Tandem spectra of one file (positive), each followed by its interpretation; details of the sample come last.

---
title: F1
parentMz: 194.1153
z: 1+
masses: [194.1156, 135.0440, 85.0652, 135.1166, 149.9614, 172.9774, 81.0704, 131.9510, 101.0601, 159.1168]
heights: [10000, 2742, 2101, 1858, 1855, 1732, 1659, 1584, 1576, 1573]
Small ions: 101.0601 C5H9O2+, 85.0652 C5H9O+, 81.0704 C6H9+. Formula: undetermined. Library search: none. Retention time: 2.5 min.

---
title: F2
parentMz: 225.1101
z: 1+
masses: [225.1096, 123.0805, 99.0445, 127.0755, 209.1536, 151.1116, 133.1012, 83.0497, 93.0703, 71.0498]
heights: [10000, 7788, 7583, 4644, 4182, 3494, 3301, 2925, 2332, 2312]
Ion formula probably C10H18NaO4+. The call may need more than this one scan. Retention time: 2.5 min.
Annotated peaks: m/z 225.1096 C10H18NaO4+ precursor | m/z 151.1116 C10H15O+ (H3NaO3 lost) | m/z 133.1012 C10H13+ (H5NaO4 lost) | m/z 127.0755 C7H11O2+ (C3H7NaO2 lost) | m/z 123.0805 C8H11O+ (C2H7NaO3 lost) | m/z 99.0445 C5H7O2+ (C5H11NaO2 lost) | m/z 93.0703 C7H9+ (C3H9NaO4 lost) | m/z 83.0497 C5H7O+ (C5H11NaO3 lost) | m/z 71.0498 C4H7O+ (C6H11NaO3 lost)

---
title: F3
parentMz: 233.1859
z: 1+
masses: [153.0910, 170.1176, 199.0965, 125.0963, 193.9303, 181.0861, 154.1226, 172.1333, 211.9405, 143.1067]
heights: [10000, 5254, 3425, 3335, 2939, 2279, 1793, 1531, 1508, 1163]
Ion formula probably C11H25N2O3+. Another ion of the same compound would help confirm this. Some main peaks are unassigned, so the spectrum may be mixed. Retention time: 2.5 min.

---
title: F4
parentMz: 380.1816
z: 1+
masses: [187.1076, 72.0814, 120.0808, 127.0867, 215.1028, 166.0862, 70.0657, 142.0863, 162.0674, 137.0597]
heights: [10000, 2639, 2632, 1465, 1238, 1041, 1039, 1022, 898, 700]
Tentatively Asp-Val-Phe, CC(C)C(NC(=O)C(N)CC(=O)O)C(=O)NC(Cc1ccccc1)C(=O)O or a related isomer (C18H25N3O6, [M+H]+). Likely class: Polypeptides. Retention time: 2.5 min.
Possible structures for C18H25N3O6 [M+H]+ (probability): Asp-Val-Phe, CC(C)C(NC(=O)C(N)CC(=O)O)C(=O)NC(Cc1ccccc1)C(=O)O (66%) | something else (34%)
Annotated peaks: m/z 215.1028 C9H15N2O4+ (C9H11NO2 lost) | m/z 187.1076 C8H15N2O3+ (C10H11NO3 lost) | m/z 166.0862 C9H12NO2+ | m/z 162.0674 C8H8N3O+ | m/z 142.0863 C7H12NO2+ | m/z 137.0597 C8H9O2+ | m/z 127.0867 C6H11N2O+ | m/z 120.0808 C8H10N+ | m/z 72.0814 C4H10N+ | m/z 70.0657 C4H8N+

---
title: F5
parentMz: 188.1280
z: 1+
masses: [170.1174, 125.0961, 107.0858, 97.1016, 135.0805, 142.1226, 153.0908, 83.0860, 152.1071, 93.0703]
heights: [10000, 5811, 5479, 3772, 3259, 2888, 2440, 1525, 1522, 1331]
Tentatively 9-amino-9-oxononanoic acid, NC(=O)CCCCCCCC(=O)O (C9H17NO3, [M+H]+). Retention time: 2.5 min.
Possible structures for C9H17NO3 [M+H]+ (probability): 9-amino-9-oxononanoic acid, NC(=O)CCCCCCCC(=O)O (52%) | 8-amino-7-oxononanoic acid, CC(N)C(=O)CCCCCC(=O)O (7%) | 8-amino-2-methyl-8-oxooctanoic acid, CC(CCCCCC(N)=O)C(=O)O (5%) | something else (36%)
Annotated peaks: m/z 170.1174 C9H16NO2+ (H2O lost) | m/z 153.0908 C9H13O2+ (H2O + NH3 lost) | m/z 152.1071 C9H14NO+ (2 H2O lost) | m/z 142.1226 C8H16NO+ (CH2O2 lost) | m/z 135.0805 C9H11O+ (2 H2O + NH3 lost) | m/z 125.0961 C8H13O+ (CH5NO2 lost) | m/z 107.0858 C8H11+ (CH7NO3 lost) | m/z 97.1016 C7H13+ (C2H5NO3 lost) | m/z 93.0703 C7H9+ (C2H9NO3 lost) | m/z 83.0860 C6H11+ (C3H7NO3 lost)

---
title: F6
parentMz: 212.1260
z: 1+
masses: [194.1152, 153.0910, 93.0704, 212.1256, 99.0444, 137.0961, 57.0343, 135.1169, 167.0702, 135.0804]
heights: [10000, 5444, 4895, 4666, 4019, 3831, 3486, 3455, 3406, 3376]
Losses from the precursor: H2O to 194.1152. Candidate ion formulas, none certain: C9H19NNaO3+ 0.09. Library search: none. Retention time: 2.6 min.

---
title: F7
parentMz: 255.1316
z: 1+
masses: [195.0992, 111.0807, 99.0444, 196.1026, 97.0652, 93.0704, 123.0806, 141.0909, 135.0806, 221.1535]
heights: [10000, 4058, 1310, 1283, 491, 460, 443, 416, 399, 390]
Small ions: 111.0807 C7H11O+, 99.0444 C5H7O2+. Formula: undetermined. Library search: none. Retention time: 2.6 min.

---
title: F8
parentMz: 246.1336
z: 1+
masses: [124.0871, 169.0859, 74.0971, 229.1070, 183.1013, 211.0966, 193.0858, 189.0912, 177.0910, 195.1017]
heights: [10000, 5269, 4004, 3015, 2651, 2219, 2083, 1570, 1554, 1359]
The ion is C11H20NO5+. Retention time: 2.6 min.
Annotated peaks: m/z 229.1070 C11H17O5+ (NH3 lost) | m/z 211.0966 C11H15O4+ (H2O + NH3 lost) | m/z 193.0858 C11H13O3+ (2 H2O + NH3 lost) | m/z 183.1013 C10H15O3+ (CH5NO2 lost) | m/z 169.0859 C9H13O3+ (C2H7NO2 lost)

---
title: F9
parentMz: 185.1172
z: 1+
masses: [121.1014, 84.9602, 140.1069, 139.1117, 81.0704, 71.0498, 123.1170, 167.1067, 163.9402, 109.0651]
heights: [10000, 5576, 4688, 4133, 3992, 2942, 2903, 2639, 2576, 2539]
Likely formula C10H16O3 ([M+H]+, ion C10H17O3+). Retention time: 2.6 min.
Annotated peaks: m/z 167.1067 C10H15O2+ (H2O lost) | m/z 139.1117 C9H15O+ (CH2O2 lost) | m/z 123.1170 C9H15+ (CH2O3 lost) | m/z 121.1014 C9H13+ (CH2O2 + H2O lost) | m/z 109.0651 C7H9O+ (C3H8O2 lost) | m/z 81.0704 C6H9+ (C4H8O3 lost) | m/z 71.0498 C4H7O+ (C6H10O2 lost)

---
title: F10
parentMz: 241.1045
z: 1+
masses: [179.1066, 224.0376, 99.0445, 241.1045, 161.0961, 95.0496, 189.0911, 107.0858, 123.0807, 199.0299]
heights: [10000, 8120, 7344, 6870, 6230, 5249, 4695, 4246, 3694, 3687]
Small ions: 99.0445 C5H7O2+. Formula: undetermined. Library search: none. Retention time: 2.6 min.

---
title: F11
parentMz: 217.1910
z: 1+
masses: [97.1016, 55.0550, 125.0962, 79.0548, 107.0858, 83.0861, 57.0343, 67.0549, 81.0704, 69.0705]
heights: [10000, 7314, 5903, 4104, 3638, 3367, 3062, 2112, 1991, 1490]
Ion formula probably C11H25N2O2+. Another ion of the same compound would help confirm this. Retention time: 2.6 min.
Annotated peaks: m/z 125.0962 C8H13O+ (C3H12N2O lost) | m/z 107.0858 C8H11+ (C3H14N2O2 lost) | m/z 97.1016 C7H13+ (C4H12N2O2 lost) | m/z 83.0861 C6H11+ (C5H14N2O2 lost) | m/z 81.0704 C6H9+ (C5H16N2O2 lost) | m/z 79.0548 C6H7+ (C5H18N2O2 lost) | m/z 69.0705 C5H9+ (C6H16N2O2 lost) | m/z 67.0549 C5H7+ (C6H18N2O2 lost) | m/z 57.0343 C3H5O+ (C8H20N2O lost) | m/z 55.0550 C4H7+ (C7H18N2O2 lost)

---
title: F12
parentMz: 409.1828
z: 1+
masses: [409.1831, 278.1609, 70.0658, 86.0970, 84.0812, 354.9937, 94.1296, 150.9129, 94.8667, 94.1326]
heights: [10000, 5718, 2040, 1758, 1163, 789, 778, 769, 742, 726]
Small ions: 86.0970 C5H12N+, 84.0812 C5H10N+. Formula: undetermined. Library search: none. Retention time: 2.6 min.

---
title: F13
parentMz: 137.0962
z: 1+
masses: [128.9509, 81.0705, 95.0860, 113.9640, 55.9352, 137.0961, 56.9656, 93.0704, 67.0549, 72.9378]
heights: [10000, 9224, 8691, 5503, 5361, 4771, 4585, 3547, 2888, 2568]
Likely formula C9H12O ([M+H]+, ion C9H13O+). Retention time: 2.6 min.
Annotated peaks: m/z 137.0961 C9H13O+ precursor | m/z 95.0860 C7H11+ (C2H2O lost) | m/z 93.0704 C7H9+ (C2H4O lost) | m/z 81.0705 C6H9+ (C3H4O lost) | m/z 67.0549 C5H7+ (C4H6O lost)

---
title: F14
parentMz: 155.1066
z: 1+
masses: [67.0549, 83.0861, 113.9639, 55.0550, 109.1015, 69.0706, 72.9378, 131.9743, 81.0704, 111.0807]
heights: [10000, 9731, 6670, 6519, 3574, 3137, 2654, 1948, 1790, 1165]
Likely formula C9H14O2 ([M+H]+, ion C9H15O2+). Retention time: 2.6 min.
Annotated peaks: m/z 111.0807 C7H11O+ (C2H4O lost) | m/z 109.1015 C8H13+ (CH2O2 lost) | m/z 83.0861 C6H11+ (C3H4O2 lost) | m/z 81.0704 C6H9+ (C3H6O2 lost) | m/z 69.0706 C5H9+ (C4H6O2 lost) | m/z 67.0549 C5H7+ (C4H8O2 lost) | m/z 55.0550 C4H7+ (C5H8O2 lost)

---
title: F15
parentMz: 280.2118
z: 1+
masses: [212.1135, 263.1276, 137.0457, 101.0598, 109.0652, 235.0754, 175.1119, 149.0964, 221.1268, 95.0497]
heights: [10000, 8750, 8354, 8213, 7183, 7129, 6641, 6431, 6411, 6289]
The ion is C13H30NO5+. Another ion of the same compound would help confirm this. Retention time: 2.6 min.

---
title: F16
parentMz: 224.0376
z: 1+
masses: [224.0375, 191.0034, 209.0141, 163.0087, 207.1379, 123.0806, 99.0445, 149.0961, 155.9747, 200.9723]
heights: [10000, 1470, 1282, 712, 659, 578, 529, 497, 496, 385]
Likely formula C10H9NO3S ([M+H]+, ion C10H10NO3S+). Retention time: 2.7 min.
Annotated peaks: m/z 224.0375 C10H10NO3S+ precursor | m/z 209.0141 C9H7NO3S+• | m/z 191.0034 C9H5NO2S+• | m/z 163.0087 C8H5NOS+• | m/z 99.0445 C5H7O2+ (C5H3NOS lost)

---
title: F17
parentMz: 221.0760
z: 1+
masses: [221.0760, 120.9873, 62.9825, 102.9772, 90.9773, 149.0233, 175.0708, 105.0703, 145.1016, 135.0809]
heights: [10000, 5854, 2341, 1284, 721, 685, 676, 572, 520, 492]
Losses from the precursor: CH2O2 to 175.0708. Small ions: 145.1016 C11H13+, 135.0809 C9H11O+, 105.0703 C8H9+. Formula: undetermined. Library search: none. Retention time: 2.7 min.

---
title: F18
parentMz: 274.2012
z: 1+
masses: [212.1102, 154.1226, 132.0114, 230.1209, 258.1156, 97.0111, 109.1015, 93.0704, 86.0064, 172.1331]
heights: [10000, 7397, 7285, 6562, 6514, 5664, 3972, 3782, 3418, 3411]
Ion formula probably C14H28NO4+. This scan alone may not settle the call. Some main peaks are unassigned, so the spectrum may be mixed. Retention time: 2.7 min.

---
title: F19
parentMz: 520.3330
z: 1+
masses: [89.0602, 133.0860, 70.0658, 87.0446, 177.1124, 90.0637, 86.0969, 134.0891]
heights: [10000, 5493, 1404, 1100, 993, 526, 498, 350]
Ion formula probably C22H50NO12+. Retention time: 2.7 min.
Annotated peaks: m/z 177.1124 C8H17O4+ | m/z 133.0860 C6H13O3+ | m/z 89.0602 C4H9O2+ | m/z 87.0446 C4H7O2+

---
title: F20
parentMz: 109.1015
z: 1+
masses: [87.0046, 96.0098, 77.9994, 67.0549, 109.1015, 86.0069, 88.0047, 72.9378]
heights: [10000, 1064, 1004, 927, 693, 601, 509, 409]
The ion is C8H13+. This scan alone may not settle the call. Some main peaks are unassigned, so the spectrum may be mixed. Retention time: 2.7 min.

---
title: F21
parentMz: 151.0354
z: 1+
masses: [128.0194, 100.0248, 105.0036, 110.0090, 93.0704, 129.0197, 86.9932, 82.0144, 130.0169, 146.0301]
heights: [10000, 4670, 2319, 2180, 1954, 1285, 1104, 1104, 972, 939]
Reads as magnesium adduct ion (MgC5H7N2O2+). Retention time: 2.7 min.

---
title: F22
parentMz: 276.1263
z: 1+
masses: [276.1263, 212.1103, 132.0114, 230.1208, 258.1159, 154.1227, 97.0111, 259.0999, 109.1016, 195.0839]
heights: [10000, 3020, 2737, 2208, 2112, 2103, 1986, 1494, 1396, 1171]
Tentatively 2-(7-carboxyheptyl)-1,3-thiazolidine-4-carboxylic acid, O=C(O)CCCCCCCC1NC(C(=O)O)CS1 (C12H21NO4S, [M+H]+). Retention time: 2.7 min.
Possible structures for C12H21NO4S [M+H]+ (probability): 2-(7-carboxyheptyl)-1,3-thiazolidine-4-carboxylic acid, O=C(O)CCCCCCCC1NC(C(=O)O)CS1 (67%) | something else (33%)
Annotated peaks: m/z 276.1263 C12H22NO4S+ precursor | m/z 259.0999 C12H19O4S+ (NH3 lost) | m/z 258.1159 C12H20NO3S+ (H2O lost) | m/z 230.1208 C11H20NO2S+ (CH2O2 lost) | m/z 212.1103 C11H18NOS+ (CH2O2 + H2O lost) | m/z 195.0839 C11H15OS+ (CH7NO3 lost) | m/z 154.1227 C9H16NO+ (C3H6O3S lost) | m/z 132.0114 C4H6NO2S+ (C8H16O2 lost) | m/z 109.1016 C8H13+ (C4H9NO4S lost) | m/z 97.0111 C5H5S+ (C7H17NO4 lost)

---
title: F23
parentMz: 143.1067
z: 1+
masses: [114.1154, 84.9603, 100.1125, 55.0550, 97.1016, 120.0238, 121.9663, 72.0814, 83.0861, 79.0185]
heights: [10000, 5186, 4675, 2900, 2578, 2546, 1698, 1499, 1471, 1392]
Likely formula C8H14O2 ([M+H]+, ion C8H15O2+). Some main peaks are unassigned, so the spectrum may be mixed. Retention time: 2.7 min.

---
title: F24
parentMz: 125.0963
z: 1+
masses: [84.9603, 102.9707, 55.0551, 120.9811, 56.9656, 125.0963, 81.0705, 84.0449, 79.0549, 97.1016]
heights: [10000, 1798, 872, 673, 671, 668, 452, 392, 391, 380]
Likely formula C8H12O ([M+H]+, ion C8H13O+). Some main peaks are unassigned, so the spectrum may be mixed. Retention time: 2.7 min.

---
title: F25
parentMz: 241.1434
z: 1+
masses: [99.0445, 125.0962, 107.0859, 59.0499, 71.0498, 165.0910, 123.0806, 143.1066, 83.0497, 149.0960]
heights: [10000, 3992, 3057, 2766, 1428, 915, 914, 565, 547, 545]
Likely formula C13H20O4 ([M+H]+, ion C13H21O4+). Retention time: 2.7 min.
Possible structures for C13H20O4 [M+H]+ (probability): 6,6-dimethylundecane-2,5,7,10-tetrone, CC(=O)CCC(=O)C(C)(C)C(=O)CCC(C)=O (in silico) (13%) | tridecane-2,5,9,12-tetrone, CC(=O)CCC(=O)CCCC(=O)CCC(C)=O (8%) | CC12CCC3(OO1)C(C)(C)CCC(=O)C3(C)O2 (3%) | something else (76%)
Annotated peaks: m/z 165.0910 C10H13O2+ (C3H8O2 lost) | m/z 149.0960 C10H13O+ (C3H8O3 lost) | m/z 143.1066 C8H15O2+ (C5H6O2 lost) | m/z 125.0962 C8H13O+ (C5H8O3 lost) | m/z 123.0806 C8H11O+ (C5H10O3 lost) | m/z 107.0859 C8H11+ (C5H10O4 lost) | m/z 99.0445 C5H7O2+ (C8H14O2 lost) | m/z 83.0497 C5H7O+ (C8H14O3 lost) | m/z 71.0498 C4H7O+ (C9H14O3 lost) | m/z 59.0499 C3H7O+ (C10H14O3 lost)

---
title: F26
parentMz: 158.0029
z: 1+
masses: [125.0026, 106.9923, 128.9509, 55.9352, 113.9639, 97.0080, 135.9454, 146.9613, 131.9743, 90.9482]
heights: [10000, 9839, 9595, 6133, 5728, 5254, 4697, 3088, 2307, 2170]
Reads as iron adduct ion (FeC5H10O2+). This scan alone may not settle the call. Retention time: 2.7 min.

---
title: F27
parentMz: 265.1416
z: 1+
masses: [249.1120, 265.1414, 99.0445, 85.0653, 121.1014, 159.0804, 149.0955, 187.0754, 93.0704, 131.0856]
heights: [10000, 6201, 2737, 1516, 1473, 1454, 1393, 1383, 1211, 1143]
Ion formula probably C13H22NaO4+. Another ion of the same compound would help confirm this. Retention time: 2.8 min.

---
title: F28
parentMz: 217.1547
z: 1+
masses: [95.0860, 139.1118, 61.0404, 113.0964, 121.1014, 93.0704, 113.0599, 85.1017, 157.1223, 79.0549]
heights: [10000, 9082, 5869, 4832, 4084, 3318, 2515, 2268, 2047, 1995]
Likely formula C10H20N2O3 ([M+H]+, ion C10H21N2O3+). This scan alone may not settle the call. Retention time: 2.8 min.
Annotated peaks: m/z 157.1223 C9H17O2+ (CH4N2O lost) | m/z 139.1118 C9H15O+ (CH6N2O2 lost) | m/z 121.1014 C9H13+ (CH8N2O3 lost) | m/z 113.0964 C7H13O+ (C3H8N2O2 lost) | m/z 113.0599 C6H9O2+ (C4H12N2O lost) | m/z 95.0860 C7H11+ (C3H10N2O3 lost) | m/z 93.0704 C7H9+ (C3H12N2O3 lost) | m/z 85.1017 C6H13+ (C4H8N2O3 lost) | m/z 79.0549 C6H7+ (C4H14N2O3 lost)

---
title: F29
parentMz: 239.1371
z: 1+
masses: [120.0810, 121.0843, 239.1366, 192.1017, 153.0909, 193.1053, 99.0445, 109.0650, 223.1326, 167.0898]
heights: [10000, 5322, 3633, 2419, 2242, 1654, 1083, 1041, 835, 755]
Small ions: 99.0445 C5H7O2+. Formula: undetermined. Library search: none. Retention time: 2.8 min.

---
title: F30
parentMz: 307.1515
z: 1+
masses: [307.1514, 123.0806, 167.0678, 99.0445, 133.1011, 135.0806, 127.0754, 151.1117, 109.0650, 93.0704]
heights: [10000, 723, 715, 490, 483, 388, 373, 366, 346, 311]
Small ions: 151.1117 C10H15O+, 135.0806 C9H11O+, 133.1011 C10H13+, 127.0754 C7H11O2+, 123.0806 C8H11O+, 109.0650 C7H9O+, 99.0445 C5H7O2+, 93.0704 C7H9+. Formula: undetermined. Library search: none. Retention time: 2.8 min.

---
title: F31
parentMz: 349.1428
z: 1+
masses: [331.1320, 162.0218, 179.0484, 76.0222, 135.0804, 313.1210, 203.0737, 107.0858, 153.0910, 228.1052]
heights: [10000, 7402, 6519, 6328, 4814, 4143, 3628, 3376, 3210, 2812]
Likely formula C14H24N2O6S ([M+H]+, ion C14H25N2O6S+). Likely class: Carboxylic acids and derivatives. Retention time: 2.8 min.
Possible structures for C14H24N2O6S [M+H]+ (probability): CCCCCC(=O)C(CC(=O)O)SCC(N)C(=O)NCC(=O)O (in silico) (10%) | something else (90%)
Annotated peaks: m/z 228.1052 C11H18NO2S+ (C3H7NO4 lost) | m/z 203.0737 C9H15O3S+ (C5H10N2O3 lost) | m/z 179.0484 C5H11N2O3S+ (C9H14O3 lost) | m/z 162.0218 C5H8NO3S+ (C9H17NO3 lost) | m/z 153.0910 C9H13O2+ (C5H12N2O4S lost) | m/z 135.0804 C9H11O+ | m/z 107.0858 C8H11+ | m/z 76.0222 C2H6NS+

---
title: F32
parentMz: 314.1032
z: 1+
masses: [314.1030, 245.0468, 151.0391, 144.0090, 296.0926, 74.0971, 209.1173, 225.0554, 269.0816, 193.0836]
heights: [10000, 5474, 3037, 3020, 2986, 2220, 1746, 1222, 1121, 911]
Likely formula C12H21NO5S ([M+Na]+, ion C12H21NNaO5S+). Likely class: Carboxylic acids and derivatives. This scan alone may not settle the call. Retention time: 2.8 min.
Annotated peaks: m/z 314.1030 C12H21NNaO5S+ precursor | m/z 296.0926 C12H19NNaO4S+ (H2O lost) | m/z 269.0816 C11H18NaO4S+ (CH3NO lost) | m/z 245.0468 C8H14NaO5S+ (C4H7N lost) | m/z 225.0554 C9H14NaO3S+ (C3H7NO2 lost) | m/z 209.1173 C12H17O3+ (H4NNaO2S lost) | m/z 193.0836 C9H14NaO3+ (C3H7NO2S lost) | m/z 151.0391 C8H7O3+ (C4H14NNaO2S lost) | m/z 74.0971 C4H12N+

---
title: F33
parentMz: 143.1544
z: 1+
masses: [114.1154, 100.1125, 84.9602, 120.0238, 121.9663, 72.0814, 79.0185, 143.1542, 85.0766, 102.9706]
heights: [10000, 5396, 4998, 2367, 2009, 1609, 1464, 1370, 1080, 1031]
Likely formula C8H18N2 ([M+H]+, ion C8H19N2+). Retention time: 2.8 min.
Annotated peaks: m/z 143.1542 C8H19N2+ precursor | m/z 100.1125 C6H14N+ (C2H5N lost) | m/z 85.0766 C4H9N2+ (C4H10 lost) | m/z 72.0814 C4H10N+ (C4H9N lost)

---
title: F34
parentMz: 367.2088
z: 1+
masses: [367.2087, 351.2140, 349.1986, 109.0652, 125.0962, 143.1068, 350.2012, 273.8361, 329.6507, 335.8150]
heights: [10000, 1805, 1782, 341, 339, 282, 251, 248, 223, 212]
Likely formula C18H32O6 ([M+Na]+, ion C18H32NaO6+). Retention time: 2.8 min.

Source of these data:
Sample origin: Homo sapiens
MS platform: Q Exactive
Study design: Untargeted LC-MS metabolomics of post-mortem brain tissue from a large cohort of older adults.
Material: brain tissue
Study: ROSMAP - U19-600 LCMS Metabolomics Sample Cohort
Tags: brain
